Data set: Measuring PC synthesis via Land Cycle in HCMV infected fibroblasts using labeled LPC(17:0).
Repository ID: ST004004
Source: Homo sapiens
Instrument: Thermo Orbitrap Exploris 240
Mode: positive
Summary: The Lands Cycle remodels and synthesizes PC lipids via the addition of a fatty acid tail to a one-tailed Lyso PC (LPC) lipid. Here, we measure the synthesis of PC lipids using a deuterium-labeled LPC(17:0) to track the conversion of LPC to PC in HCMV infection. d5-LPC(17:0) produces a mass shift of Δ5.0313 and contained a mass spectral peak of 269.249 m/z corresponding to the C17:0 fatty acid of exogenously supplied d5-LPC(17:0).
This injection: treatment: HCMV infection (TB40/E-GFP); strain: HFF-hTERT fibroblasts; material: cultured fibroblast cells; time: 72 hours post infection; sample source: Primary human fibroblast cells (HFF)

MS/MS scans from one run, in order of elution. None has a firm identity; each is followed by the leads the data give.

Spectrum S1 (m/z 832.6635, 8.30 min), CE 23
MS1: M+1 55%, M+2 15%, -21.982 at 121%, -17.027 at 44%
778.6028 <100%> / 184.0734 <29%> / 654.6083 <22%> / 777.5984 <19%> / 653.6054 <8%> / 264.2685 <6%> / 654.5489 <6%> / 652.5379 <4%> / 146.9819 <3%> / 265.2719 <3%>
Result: Composition C48H91NNaO8+; not identified further. Another ion of the same compound would help confirm this.

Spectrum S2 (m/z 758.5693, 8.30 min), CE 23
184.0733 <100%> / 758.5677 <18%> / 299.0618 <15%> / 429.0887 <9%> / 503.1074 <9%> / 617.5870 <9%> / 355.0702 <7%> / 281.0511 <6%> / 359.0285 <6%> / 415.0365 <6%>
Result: Likely formula C42H80NO8P ([M+H]+, ion C42H81NO8P+). Class: Glycerophospholipids. The spectrum may be mixed.
Annotated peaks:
184.0733 C5H15NO4P+
617.5870 C41H77O3+
758.5677 precursor

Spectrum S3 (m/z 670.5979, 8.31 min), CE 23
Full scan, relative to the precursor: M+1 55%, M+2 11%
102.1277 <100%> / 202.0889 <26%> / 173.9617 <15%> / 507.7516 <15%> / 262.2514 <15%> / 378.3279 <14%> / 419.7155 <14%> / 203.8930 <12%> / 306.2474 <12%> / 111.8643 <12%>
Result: Composition C40H80NO6+; not identified further. This scan alone may not settle the call.
